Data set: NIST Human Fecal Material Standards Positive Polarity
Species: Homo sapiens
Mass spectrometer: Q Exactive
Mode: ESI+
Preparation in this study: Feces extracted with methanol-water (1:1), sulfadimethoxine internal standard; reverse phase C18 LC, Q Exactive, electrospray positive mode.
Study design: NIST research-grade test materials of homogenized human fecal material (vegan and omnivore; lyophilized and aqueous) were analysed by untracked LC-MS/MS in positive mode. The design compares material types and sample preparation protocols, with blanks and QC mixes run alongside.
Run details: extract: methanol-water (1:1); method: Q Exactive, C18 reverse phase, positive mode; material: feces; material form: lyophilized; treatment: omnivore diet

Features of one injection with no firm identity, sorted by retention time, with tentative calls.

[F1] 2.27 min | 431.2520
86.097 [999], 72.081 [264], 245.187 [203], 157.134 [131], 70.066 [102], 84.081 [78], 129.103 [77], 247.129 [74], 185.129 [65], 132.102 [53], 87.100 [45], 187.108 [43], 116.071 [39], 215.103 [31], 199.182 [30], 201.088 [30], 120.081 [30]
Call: Tentatively CCC(C)C(N)C(=O)NC(C)C(=O)NC(C(=O)NC(CCC(=O)O)C(=O)O)C(C)C or a related isomer (C19H34N4O7, [M+H]+). Confidence 0.51.
Peak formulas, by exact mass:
m/z 70.066 C4H8N+
m/z 72.081 C4H10N+
m/z 84.081 C5H10N+
m/z 86.097 C5H12N+
m/z 129.103 C6H13N2O+
m/z 132.102 C6H14NO2+
m/z 157.134 C8H17N2O+
m/z 185.129 C9H17N2O2+
m/z 187.108 C8H15N2O3+
m/z 245.187 C12H25N2O3+
m/z 247.129 C10H19N2O5+

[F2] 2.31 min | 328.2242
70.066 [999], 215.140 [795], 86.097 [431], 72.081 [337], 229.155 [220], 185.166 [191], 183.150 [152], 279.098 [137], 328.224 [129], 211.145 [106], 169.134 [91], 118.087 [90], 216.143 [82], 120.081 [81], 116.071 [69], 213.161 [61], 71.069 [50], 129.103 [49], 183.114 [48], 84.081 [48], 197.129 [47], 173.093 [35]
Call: Tentatively CCC(C)C(NC(=O)C1CCCN1C(=O)C(N)C(C)C)C(=O)O or a related isomer (C16H29N3O4, [M+H]+). Confidence 0.52.
Peak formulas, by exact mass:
m/z 70.066 C4H8N+
m/z 72.081 C4H10N+
m/z 84.081 C5H10N+
m/z 86.097 C5H12N+
m/z 116.071 C5H10NO2+
m/z 118.087 C5H12NO2+
m/z 120.081 C8H10N+
m/z 129.103 C6H13N2O+
m/z 169.134 C9H17N2O+
m/z 183.114 C9H15N2O2+
m/z 183.150 C10H19N2O+
m/z 185.166 C10H21N2O+
m/z 197.129 C10H17N2O2+
m/z 211.145 C11H19N2O2+
m/z 213.161 C11H21N2O2+
m/z 215.140 C10H19N2O3+
m/z 229.155 C11H21N2O3+ (loss of C5H9NO)
m/z 328.224 precursor
Candidates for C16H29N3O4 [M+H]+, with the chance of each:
0.28 Ile-Pro-Val, CCC(C)C(N)C(=O)N1CCCC1C(=O)NC(C(=O)O)C(C)C
0.10 Leu-Pro-Val, CC(C)CC(N)C(=O)N1CCCC1C(=O)NC(C(=O)O)C(C)C
0.03 CCC(C)C(NC(=O)C1CCCN1C(=O)C(N)C(C)C)C(=O)O
0.59 other

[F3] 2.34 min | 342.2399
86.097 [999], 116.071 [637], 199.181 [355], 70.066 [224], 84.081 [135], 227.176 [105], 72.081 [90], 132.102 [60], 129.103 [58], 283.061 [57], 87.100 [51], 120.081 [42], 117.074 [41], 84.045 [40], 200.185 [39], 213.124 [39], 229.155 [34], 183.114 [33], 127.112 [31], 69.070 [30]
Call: Tentatively Ile-Ile-Pro, CCC(C)C(N)C(=O)NC(C(=O)N1CCCC1C(=O)O)C(C)CC or a related isomer (C17H31N3O4, [M+H]+). Confidence 0.52.
Peak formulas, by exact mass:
m/z 70.066 C4H8N+
m/z 72.081 C4H10N+
m/z 84.045 C4H6NO+
m/z 84.081 C5H10N+
m/z 86.097 C5H12N+
m/z 116.071 C5H10NO2+
m/z 120.081 C8H10N+
m/z 129.103 C6H13N2O+
m/z 132.102 C6H14NO2+
m/z 199.181 C11H23N2O+
m/z 227.176 C12H23N2O2+
Candidates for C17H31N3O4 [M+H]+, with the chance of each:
0.25 Ile-Ile-Pro, CCC(C)C(N)C(=O)NC(C(=O)N1CCCC1C(=O)O)C(C)CC
0.08 Ile-Leu-Pro, CCC(C)C(N)C(=O)NC(CC(C)C)C(=O)N1CCCC1C(=O)O
0.05 Leu-Ile-Pro, CCC(C)C(NC(=O)C(N)CC(C)C)C(=O)N1CCCC1C(=O)O
0.05 Leu-Leu-Pro, CC(C)CC(N)C(=O)NC(CC(C)C)C(=O)N1CCCC1C(=O)O
0.57 other

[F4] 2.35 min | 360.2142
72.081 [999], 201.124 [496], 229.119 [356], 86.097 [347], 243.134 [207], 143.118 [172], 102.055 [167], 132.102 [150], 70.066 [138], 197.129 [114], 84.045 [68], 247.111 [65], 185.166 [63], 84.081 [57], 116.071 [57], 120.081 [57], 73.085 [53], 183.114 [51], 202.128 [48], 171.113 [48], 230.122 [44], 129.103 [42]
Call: C16H30N3O6+; most likely C16H29N3O6 as [M+H]+. No structure assigned. Confidence 0.98.
Peak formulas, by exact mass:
m/z 70.066 C4H8N+
m/z 72.081 C4H10N+
m/z 84.045 C4H6NO+
m/z 84.081 C5H10N+
m/z 86.097 C5H12N+
m/z 102.055 C4H8NO2+
m/z 116.071 C5H10NO2+
m/z 120.081 C8H10N+
m/z 129.103 C6H13N2O+
m/z 132.102 C6H14NO2+
m/z 143.118 C7H15N2O+
m/z 171.113 C8H15N2O2+
m/z 183.114 C9H15N2O2+
m/z 185.166 C10H21N2O+
m/z 197.129 C10H17N2O2+
m/z 201.124 C9H17N2O3+
m/z 229.119 C10H17N2O4+
m/z 243.134 C11H19N2O4+
Candidates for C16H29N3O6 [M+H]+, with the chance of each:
0.07 Val-Glu-Ile, CCC(C)C(NC(=O)C(CCC(=O)O)NC(=O)C(N)C(C)C)C(=O)O
0.03 Glu-Val-Ile, CCC(C)C(NC(=O)C(NC(=O)C(N)CCC(=O)O)C(C)C)C(=O)O
0.90 other

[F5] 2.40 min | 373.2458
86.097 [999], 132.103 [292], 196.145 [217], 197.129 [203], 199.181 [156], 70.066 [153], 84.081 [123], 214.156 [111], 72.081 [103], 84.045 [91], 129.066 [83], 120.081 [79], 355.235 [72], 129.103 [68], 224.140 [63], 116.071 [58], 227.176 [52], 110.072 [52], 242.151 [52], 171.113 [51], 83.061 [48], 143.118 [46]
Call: Tentatively Gln-Leu-Ile, CCC(C)C(NC(=O)C(CC(C)C)NC(=O)C(N)CCC(N)=O)C(=O)O or a related isomer (C17H32N4O5, [M+H]+). Confidence 0.52.
Peak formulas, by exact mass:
m/z 70.066 C4H8N+
m/z 72.081 C4H10N+
m/z 83.061 C4H7N2+
m/z 84.045 C4H6NO+
m/z 84.081 C5H10N+
m/z 86.097 C5H12N+
m/z 110.072 C5H8N3+
m/z 116.071 C5H10NO2+
m/z 120.081 C8H10N+
m/z 129.066 C5H9N2O2+
m/z 129.103 C6H13N2O+
m/z 132.103 C6H14NO2+
m/z 143.118 C7H15N2O+
m/z 171.113 C8H15N2O2+
m/z 196.145 C10H18N3O+
m/z 197.129 C10H17N2O2+
m/z 199.181 C11H23N2O+
m/z 214.156 C10H20N3O2+
m/z 224.140 C11H18N3O2+
m/z 227.176 C12H23N2O2+
m/z 242.151 C11H20N3O3+
m/z 355.235 C17H31N4O4+ (loss of H2O)
Candidates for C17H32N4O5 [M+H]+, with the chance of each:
0.08 Gln-Ile-Leu, CCC(C)C(NC(=O)C(N)CCC(N)=O)C(=O)NC(CC(C)C)C(=O)O
0.05 Gln-Leu-Ile, CCC(C)C(NC(=O)C(CC(C)C)NC(=O)C(N)CCC(N)=O)C(=O)O
0.05 Gln-Leu-Leu, CC(C)CC(NC(=O)C(CC(C)C)NC(=O)C(N)CCC(N)=O)C(=O)O
0.82 other

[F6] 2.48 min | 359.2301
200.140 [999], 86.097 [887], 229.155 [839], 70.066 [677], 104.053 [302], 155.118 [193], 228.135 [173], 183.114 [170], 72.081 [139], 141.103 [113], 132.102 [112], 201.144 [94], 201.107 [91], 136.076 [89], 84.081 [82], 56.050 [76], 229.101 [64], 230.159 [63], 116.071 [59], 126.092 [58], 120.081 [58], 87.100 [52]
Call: Tentatively Asn-Leu-Ile, CCC(C)C(NC(=O)C(CC(C)C)NC(=O)C(N)CC(N)=O)C(=O)O or a related isomer (C16H30N4O5, [M+H]+). Class: Polypeptides. Confidence 0.52.
Peak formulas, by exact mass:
m/z 56.050 C3H6N+
m/z 70.066 C4H8N+
m/z 72.081 C4H10N+
m/z 84.081 C5H10N+
m/z 86.097 C5H12N+
m/z 116.071 C5H10NO2+
m/z 120.081 C8H10N+
m/z 126.092 C7H12NO+
m/z 132.102 C6H14NO2+
m/z 136.076 C8H10NO+
m/z 141.103 C7H13N2O+
m/z 155.118 C8H15N2O+
m/z 183.114 C9H15N2O2+
m/z 200.140 C9H18N3O2+
m/z 228.135 C10H18N3O3+
m/z 229.155 C11H21N2O3+

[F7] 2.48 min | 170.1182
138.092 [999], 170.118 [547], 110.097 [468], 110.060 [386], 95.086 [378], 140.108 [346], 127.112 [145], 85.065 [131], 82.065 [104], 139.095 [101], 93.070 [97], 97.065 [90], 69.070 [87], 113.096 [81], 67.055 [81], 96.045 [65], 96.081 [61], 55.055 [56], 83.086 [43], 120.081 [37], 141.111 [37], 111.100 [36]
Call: C9H16NO2+; most likely C9H15NO2 as [M+H]+. No structure assigned. Confidence 0.84.
Peak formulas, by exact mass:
m/z 55.055 C4H7+
m/z 67.055 C5H7+
m/z 69.070 C5H9+
m/z 82.065 C5H8N+ (loss of C4H8O2)
m/z 83.086 C6H11+ (loss of C3H5NO2)
m/z 85.065 C5H9O+ (loss of C4H7NO)
m/z 93.070 C7H9+ (loss of C2H7NO2)
m/z 95.086 C7H11+ (loss of C2H5NO2)
m/z 96.045 C5H6NO+ (loss of C4H10O)
m/z 96.081 C6H10N+ (loss of C3H6O2)
m/z 97.065 C6H9O+ (loss of C3H7NO)
m/z 110.060 C6H8NO+ (loss of C3H8O)
m/z 110.097 C7H12N+ (loss of C2H4O2)
m/z 113.096 C7H13O+ (loss of C2H3NO)
m/z 127.112 C8H15O+ (loss of HNCO)
m/z 138.092 C8H12NO+ (loss of CH4O)
m/z 140.108 C8H14NO+ (loss of CH2O)
m/z 170.118 precursor

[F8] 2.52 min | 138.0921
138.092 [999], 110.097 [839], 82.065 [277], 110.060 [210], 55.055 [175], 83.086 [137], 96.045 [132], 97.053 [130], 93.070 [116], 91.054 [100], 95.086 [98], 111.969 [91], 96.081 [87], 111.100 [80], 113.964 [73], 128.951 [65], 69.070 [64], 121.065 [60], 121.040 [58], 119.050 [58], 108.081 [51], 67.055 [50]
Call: Tentative composition C8H12NO+. Confidence 0.85.
Peak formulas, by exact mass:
m/z 55.055 C4H7+ (loss of C4H5NO)
m/z 67.055 C5H7+ (loss of C3H5NO)
m/z 69.070 C5H9+ (loss of C3H3NO)
m/z 82.065 C5H8N+ (loss of C3H4O)
m/z 83.086 C6H11+ (loss of C2HNO)
m/z 91.054 C7H7+ (loss of CH5NO)
m/z 93.070 C7H9+ (loss of CH3NO)
m/z 95.086 C7H11+ (loss of HNCO)
m/z 96.045 C5H6NO+ (loss of C3H6)
m/z 96.081 C6H10N+ (loss of C2H2O)
m/z 108.081 C7H10N+ (loss of CH2O)
m/z 110.060 C6H8NO+ (loss of C2H4)
m/z 110.097 C7H12N+ (loss of CO)
m/z 121.065 C8H9O+ (loss of NH3)
m/z 138.092 precursor

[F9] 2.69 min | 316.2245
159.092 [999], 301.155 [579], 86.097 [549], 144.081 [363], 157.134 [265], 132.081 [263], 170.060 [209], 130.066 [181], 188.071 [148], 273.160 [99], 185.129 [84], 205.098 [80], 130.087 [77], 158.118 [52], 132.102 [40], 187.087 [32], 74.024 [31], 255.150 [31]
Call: Tentative composition C15H30N3O4+. Confidence 0.71.
Peak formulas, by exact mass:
m/z 86.097 C5H12N+
m/z 130.066 C9H8N+
m/z 130.087 C6H12NO2+
m/z 132.081 C9H10N+
m/z 144.081 C10H10N+
m/z 157.134 C8H17N2O+
m/z 158.118 C8H16NO2+
m/z 159.092 C10H11N2+
m/z 170.060 C11H8NO+
m/z 185.129 C9H17N2O2+

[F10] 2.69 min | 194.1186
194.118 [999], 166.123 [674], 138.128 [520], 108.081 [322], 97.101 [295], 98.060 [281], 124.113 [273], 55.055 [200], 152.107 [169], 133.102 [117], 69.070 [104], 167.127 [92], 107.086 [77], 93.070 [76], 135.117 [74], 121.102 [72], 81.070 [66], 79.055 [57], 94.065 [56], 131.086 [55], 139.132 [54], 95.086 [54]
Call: C11H16NO2+; most likely C11H15NO2 as [M+H]+. No structure assigned. Confidence 0.74.
Peak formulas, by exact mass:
m/z 55.055 C4H7+
m/z 69.070 C5H9+
m/z 79.055 C6H7+
m/z 81.070 C6H9+
m/z 93.070 C7H9+
m/z 94.065 C6H8N+
m/z 95.086 C7H11+ (loss of C4H5NO2)
m/z 97.101 C7H13+ (loss of C4H3NO2)
m/z 98.060 C5H8NO+ (loss of C6H8O)
m/z 107.086 C8H11+ (loss of C3H5NO2)
m/z 108.081 C7H10N+ (loss of C4H6O2)
m/z 121.102 C9H13+ (loss of C2H3NO2)
m/z 124.113 C8H14N+ (loss of C3H2O2)
m/z 131.086 C10H11+ (loss of CH5NO2)
m/z 133.102 C10H13+ (loss of CH3NO2)
m/z 135.117 C10H15+ (loss of CHNO2)
m/z 138.128 C9H16N+ (loss of C2O2)
m/z 152.107 C9H14NO+ (loss of C2H2O)
m/z 166.123 C10H16NO+ (loss of CO)
m/z 194.118 precursor

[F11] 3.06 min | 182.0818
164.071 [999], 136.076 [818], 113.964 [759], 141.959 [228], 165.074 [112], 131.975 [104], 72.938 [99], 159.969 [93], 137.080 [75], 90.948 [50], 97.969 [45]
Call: Tentative composition C9H12NO3+. Confidence 0.68.
Peak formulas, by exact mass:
m/z 136.076 C8H10NO+ (loss of CH2O2)
m/z 164.071 C9H10NO2+ (loss of H2O)
Candidates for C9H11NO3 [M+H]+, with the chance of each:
0.12 Tyrosine, NC(Cc1ccc(O)cc1)C(=O)O
0.88 other

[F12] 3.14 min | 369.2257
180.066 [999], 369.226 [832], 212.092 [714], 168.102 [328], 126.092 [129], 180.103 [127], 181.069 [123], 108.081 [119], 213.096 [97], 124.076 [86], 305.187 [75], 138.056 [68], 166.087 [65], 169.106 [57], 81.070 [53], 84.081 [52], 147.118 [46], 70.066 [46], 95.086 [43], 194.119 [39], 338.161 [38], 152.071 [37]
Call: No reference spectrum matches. No formula scored well. By mass alone: 138.056 C7H8NO2+, 126.092 C7H12NO+, 124.076 C7H10NO+, 108.081 C7H10N+, 84.081 C5H10N+, 81.070 C6H9+.

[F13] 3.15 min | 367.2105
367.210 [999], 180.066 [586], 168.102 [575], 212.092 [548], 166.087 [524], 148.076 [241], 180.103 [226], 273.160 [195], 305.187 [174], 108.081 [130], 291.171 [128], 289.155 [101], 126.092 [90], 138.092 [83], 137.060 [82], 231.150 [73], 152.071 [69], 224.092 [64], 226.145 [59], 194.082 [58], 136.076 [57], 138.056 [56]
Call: Tentative composition C18H32NaO6+. Another ion of the same compound would help confirm this. Much of the strong signal is not assigned to this ion.

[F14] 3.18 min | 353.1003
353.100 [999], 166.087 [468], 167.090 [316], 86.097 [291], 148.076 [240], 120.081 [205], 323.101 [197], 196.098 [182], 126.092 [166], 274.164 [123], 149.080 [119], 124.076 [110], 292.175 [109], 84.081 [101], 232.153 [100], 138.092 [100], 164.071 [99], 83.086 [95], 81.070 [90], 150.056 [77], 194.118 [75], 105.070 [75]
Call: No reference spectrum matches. No formula scored well. By mass alone: 138.092 C8H12NO+, 126.092 C7H12NO+, 124.076 C7H10NO+, 120.081 C8H10N+, 105.070 C8H9+, 86.097 C5H12N+, 84.081 C5H10N+, 83.086 C6H11+, 81.070 C6H9+.

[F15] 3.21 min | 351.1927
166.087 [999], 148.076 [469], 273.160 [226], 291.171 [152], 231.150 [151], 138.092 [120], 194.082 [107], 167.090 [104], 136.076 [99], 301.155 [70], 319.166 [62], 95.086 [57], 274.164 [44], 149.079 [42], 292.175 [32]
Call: Tentative composition C18H27N2O5+. Confidence 0.64.
Peak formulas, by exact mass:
m/z 95.086 C7H11+
m/z 136.076 C8H10NO+
m/z 138.092 C8H12NO+
m/z 148.076 C9H10NO+
m/z 166.087 C9H12NO2+
m/z 194.082 C10H12NO3+
m/z 231.150 C14H19N2O+
m/z 273.160 C16H21N2O2+ (loss of C2H6O3)
m/z 291.171 C16H23N2O3+ (loss of C2H4O2)
m/z 301.155 C17H21N2O3+ (loss of CH6O2)
m/z 319.166 C17H23N2O4+ (loss of CH4O)

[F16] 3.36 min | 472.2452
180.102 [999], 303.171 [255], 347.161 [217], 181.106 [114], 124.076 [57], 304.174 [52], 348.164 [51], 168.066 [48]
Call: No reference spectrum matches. Candidate ion formulas, none certain: C25H34N3O6+ 0.50. The first would be C25H33N3O6 as [M+H]+. Under C25H34N3O6+: peaks explained: 347.161 C18H23N2O5+, 303.171 C17H23N2O3+, 180.102 C10H14NO2+, 168.066 C8H10NO3+, 124.076 C7H10NO+.

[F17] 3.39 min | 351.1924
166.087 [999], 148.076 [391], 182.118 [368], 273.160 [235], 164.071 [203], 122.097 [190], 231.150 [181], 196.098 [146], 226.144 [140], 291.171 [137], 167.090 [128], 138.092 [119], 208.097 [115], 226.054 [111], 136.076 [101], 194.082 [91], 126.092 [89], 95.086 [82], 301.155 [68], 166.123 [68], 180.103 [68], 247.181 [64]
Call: Tentative composition C18H27N2O5+. A better scan would help confirm this. Confidence 0.81.
Peak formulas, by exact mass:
m/z 95.086 C7H11+
m/z 122.097 C8H12N+
m/z 126.092 C7H12NO+
m/z 136.076 C8H10NO+
m/z 138.092 C8H12NO+
m/z 148.076 C9H10NO+
m/z 164.071 C9H10NO2+
m/z 166.087 C9H12NO2+
m/z 166.123 C10H16NO+
m/z 180.103 C10H14NO2+
m/z 182.118 C10H16NO2+
m/z 194.082 C10H12NO3+
m/z 196.098 C10H14NO3+
m/z 208.097 C11H14NO3+
m/z 226.144 C12H20NO3+
m/z 231.150 C14H19N2O+
m/z 247.181 C15H23N2O+
m/z 273.160 C16H21N2O2+ (loss of C2H6O3)
m/z 291.171 C16H23N2O3+ (loss of C2H4O2)
m/z 301.155 C17H21N2O3+ (loss of CH6O2)

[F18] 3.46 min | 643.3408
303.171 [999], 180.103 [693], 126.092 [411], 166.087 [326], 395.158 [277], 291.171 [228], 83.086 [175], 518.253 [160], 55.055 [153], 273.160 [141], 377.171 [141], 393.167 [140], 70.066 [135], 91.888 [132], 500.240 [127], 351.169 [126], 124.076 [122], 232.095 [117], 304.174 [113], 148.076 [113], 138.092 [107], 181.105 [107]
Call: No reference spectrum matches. No formula scored well. By mass alone: 166.087 C9H12NO2+, 138.092 C8H12NO+, 126.092 C7H12NO+, 124.076 C7H10NO+, 83.086 C6H11+, 70.066 C4H8N+, 55.055 C4H7+.

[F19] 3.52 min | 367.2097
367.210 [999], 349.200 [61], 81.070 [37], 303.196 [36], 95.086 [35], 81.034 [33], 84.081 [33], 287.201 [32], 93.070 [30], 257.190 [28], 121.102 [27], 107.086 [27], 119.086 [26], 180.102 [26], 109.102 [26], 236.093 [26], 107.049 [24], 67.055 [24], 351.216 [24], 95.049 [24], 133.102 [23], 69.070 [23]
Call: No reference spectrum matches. No formula scored well. Precursor loses H2O to 349.200. By mass alone: 133.102 C10H13+, 121.102 C9H13+, 119.086 C9H11+, 109.102 C8H13+, 107.086 C8H11+, 107.049 C7H7O+, 95.086 C7H11+, 95.049 C6H7O+, 93.070 C7H9+, 84.081 C5H10N+, 81.070 C6H9+, 81.034 C5H5O+, 69.070 C5H9+, 67.055 C5H7+.

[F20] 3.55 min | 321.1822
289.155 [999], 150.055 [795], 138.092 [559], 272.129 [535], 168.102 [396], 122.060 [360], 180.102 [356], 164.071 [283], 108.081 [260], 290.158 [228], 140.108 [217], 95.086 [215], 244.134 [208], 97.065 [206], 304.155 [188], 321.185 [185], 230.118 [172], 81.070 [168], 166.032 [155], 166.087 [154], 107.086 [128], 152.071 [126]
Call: Tentative composition C17H25N2O4+. The call may need more than this one scan. Confidence 0.56.
Peak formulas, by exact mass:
m/z 81.070 C6H9+
m/z 95.086 C7H11+
m/z 97.065 C6H9O+
m/z 107.086 C8H11+
m/z 108.081 C7H10N+
m/z 122.060 C7H8NO+
m/z 138.092 C8H12NO+
m/z 140.108 C8H14NO+
m/z 150.055 C8H8NO2+
m/z 152.071 C8H10NO2+
m/z 164.071 C9H10NO2+
m/z 166.087 C9H12NO2+
m/z 168.102 C9H14NO2+
m/z 180.102 C10H14NO2+
m/z 230.118 C14H16NO2+ (loss of C3H9NO2)
m/z 244.134 C15H18NO2+ (loss of C2H7NO2)
m/z 272.129 C16H18NO3+ (loss of CH7NO)
m/z 289.155 C16H21N2O3+ (loss of CH4O)
m/z 304.155 C17H22NO4+ (loss of NH3)
m/z 321.185 precursor

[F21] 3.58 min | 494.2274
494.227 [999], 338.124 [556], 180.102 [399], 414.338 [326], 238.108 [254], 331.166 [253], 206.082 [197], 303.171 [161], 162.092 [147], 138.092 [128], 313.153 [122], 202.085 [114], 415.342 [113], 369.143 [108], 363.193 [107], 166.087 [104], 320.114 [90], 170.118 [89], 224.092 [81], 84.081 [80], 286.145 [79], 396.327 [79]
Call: C25H33N3NaO6+; most likely C25H33N3O6 as [M+Na]+. No structure assigned. Class: Tetrapyrroles and derivatives. Another ion of the same compound would help confirm this. Confidence 0.86.
Peak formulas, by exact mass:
m/z 84.081 C5H10N+
m/z 138.092 C8H12NO+
m/z 162.092 C10H12NO+
m/z 166.087 C9H12NO2+
m/z 170.118 C9H16NO2+
m/z 180.102 C10H14NO2+
m/z 202.085 C10H13NNaO2+
m/z 206.082 C11H12NO3+
m/z 224.092 C11H14NO4+
m/z 238.108 C12H16NO4+
m/z 286.145 C17H20NO3+
m/z 303.171 C17H23N2O3+
m/z 313.153 C16H22N2NaO3+
m/z 320.114 C16H18NO6+
m/z 331.166 C18H23N2O4+
m/z 338.124 C17H19N2NaO4+•
m/z 363.193 C19H27N2O5+
m/z 369.143 C18H22N2NaO5+
m/z 494.227 precursor

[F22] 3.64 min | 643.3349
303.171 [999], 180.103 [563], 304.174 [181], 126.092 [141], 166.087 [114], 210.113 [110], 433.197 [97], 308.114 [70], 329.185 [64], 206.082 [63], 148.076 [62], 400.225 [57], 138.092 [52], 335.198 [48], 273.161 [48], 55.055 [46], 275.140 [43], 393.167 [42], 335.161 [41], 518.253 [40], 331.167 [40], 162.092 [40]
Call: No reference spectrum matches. Candidate ion formulas, none certain: C33H47N4O9+ 0.11. By mass alone: 138.092 C8H12NO+, 126.092 C7H12NO+.
